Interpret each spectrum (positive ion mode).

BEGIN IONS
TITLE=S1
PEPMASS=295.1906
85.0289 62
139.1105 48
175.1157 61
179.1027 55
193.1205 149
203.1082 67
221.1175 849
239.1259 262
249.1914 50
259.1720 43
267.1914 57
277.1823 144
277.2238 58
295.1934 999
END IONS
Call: Ion C17H27O4+, likely [M+H]+ of C17H26O4; structure open. This scan alone may not settle the call. (p = 0.73). Retention time: 19.3 min.
Peak assignments: 85.0289 C4H5O2+; 221.1175 C13H17O3+ (C4H10O lost); 277.1823 C17H25O3+ (H2O lost); 295.1934 precursor

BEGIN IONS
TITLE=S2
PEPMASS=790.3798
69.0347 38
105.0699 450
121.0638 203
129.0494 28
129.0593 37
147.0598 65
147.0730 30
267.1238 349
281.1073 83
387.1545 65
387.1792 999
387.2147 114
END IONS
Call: Ion C44H56NO12+, likely [2M+NH4]+ of C22H26O6; structure open. Another ion of the same compound would help confirm this. (p = 0.77). Retention time: 18.8 min.
Peak assignments: 105.0699 C8H9+; 121.0638 C8H9O+; 267.1238 C14H19O5+; 387.1792 C22H27O6+; 387.2147 C23H31O5+

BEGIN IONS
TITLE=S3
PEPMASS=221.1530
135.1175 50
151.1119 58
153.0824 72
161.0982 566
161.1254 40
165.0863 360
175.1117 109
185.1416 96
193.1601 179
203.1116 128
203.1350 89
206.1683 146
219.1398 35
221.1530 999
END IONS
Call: Tentative composition C14H21O2+. Retention time: 18.4 min.

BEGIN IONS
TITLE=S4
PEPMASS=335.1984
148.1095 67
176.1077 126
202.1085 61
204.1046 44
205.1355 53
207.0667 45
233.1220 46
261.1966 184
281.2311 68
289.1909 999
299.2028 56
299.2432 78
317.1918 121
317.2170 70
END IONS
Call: Tentative composition C18H27N2O4+. (p = 0.53). Retention time: 18.7 min.
Peak assignments: 176.1077 C11H14NO+; 202.1085 C9H16NO4+; 205.1355 C12H17N2O+; 207.0667 C11H11O4+; 261.1966 C16H25N2O+ (C2H2O3 lost); 289.1909 C17H25N2O2+ (CH2O2 lost)

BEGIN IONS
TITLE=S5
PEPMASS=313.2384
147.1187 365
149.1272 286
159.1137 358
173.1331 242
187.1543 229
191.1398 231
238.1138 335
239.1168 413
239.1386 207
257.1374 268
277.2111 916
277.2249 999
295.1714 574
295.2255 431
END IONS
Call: Tentative composition C18H33O4+. Some main peaks are unassigned, so the spectrum may be mixed. Retention time: 18.5 min.

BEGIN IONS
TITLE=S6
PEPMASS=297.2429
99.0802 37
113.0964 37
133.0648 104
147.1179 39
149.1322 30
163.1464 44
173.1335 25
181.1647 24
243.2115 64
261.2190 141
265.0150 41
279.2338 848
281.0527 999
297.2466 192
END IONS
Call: The ion is C18H33O3+. Retention time: 19.1 min.

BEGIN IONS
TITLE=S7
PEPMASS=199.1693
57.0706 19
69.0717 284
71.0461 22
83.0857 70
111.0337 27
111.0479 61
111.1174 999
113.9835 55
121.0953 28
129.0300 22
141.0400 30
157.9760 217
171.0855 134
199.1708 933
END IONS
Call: The ion is C12H23O2+. This scan alone may not settle the call. (p = 0.98). Retention time: 19.3 min.
Peak assignments: 83.0857 C6H11+; 111.1174 C8H15+ (C4H8O2 lost); 199.1708 precursor

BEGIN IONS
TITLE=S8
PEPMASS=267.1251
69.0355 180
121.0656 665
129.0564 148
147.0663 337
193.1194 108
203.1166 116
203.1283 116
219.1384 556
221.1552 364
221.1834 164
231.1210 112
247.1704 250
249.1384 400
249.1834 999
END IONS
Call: Tentative composition C14H19O5+. This scan alone may not settle the call. Retention time: 18.7 min.

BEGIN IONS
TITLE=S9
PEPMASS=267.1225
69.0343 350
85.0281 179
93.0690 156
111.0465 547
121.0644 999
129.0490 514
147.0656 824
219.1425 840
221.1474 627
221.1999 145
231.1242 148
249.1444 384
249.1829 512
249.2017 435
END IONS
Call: Neutral losses: C6H10O4 to 121.0644. Retention time: 18.7 min.

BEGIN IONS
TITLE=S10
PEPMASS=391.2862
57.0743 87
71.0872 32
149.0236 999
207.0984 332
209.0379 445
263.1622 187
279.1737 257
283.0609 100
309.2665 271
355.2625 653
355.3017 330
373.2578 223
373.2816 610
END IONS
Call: The ion is C24H39O4+. Retention time: 19.2 min.

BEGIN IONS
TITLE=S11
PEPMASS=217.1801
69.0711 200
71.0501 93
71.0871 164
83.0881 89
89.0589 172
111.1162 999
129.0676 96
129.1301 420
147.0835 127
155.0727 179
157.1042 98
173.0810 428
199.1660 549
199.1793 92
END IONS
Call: Ion C12H25O3+, likely [M+H]+ of C12H24O3; structure open. Retention time: 19.2 min.

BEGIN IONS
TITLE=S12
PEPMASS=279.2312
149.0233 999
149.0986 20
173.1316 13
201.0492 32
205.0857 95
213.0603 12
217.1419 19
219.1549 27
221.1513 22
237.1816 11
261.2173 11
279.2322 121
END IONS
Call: The ion is C18H31O2+. This scan alone may not settle the call. Some main peaks are unassigned, so the spectrum may be mixed. Retention time: 19.3 min.

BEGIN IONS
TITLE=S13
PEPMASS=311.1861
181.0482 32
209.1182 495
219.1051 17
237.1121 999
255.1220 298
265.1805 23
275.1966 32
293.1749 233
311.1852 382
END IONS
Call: Ion C17H27O5+, likely [M+H]+ of C17H26O5; structure open. (p = 0.82). Retention time: 18.6 min.
Peak assignments: 209.1182 C12H17O3+; 237.1121 C13H17O4+ (C4H10O lost); 255.1220 C13H19O5+ (C4H8 lost); 293.1749 C17H25O4+ (H2O lost); 311.1852 precursor

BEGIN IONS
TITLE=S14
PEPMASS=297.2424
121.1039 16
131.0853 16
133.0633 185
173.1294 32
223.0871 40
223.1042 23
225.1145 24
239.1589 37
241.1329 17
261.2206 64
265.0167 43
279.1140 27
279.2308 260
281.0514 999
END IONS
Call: Tentative composition C18H33O3+. Another ion of the same compound would help confirm this. Some main peaks are unassigned, so the spectrum may be mixed. Retention time: 19.3 min.

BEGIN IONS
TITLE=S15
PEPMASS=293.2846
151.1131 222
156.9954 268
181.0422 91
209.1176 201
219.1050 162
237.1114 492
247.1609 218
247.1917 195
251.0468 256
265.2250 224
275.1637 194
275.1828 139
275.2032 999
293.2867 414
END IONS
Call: The ion is C20H37O+. This scan alone may not settle the call. Retention time: 18.5 min.

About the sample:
Sample origin: Aspergillus sydowii
Mass spectrometer: TripleTOF 5600
Preparation in this study: Cell-free supernatant lyophilized, extracted with cold acetone, resuspended in water:acetonitrile 95:5. Phenyl-Hexyl nanoLC, TripleTOF 5600+ ESI positive, data-dependent acquisition.
Method: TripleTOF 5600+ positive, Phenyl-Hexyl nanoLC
Material: culture supernatant
Treatment: 1 M NaCl (optimal)
Strain: EXF-12860
Time: 4 days
Project: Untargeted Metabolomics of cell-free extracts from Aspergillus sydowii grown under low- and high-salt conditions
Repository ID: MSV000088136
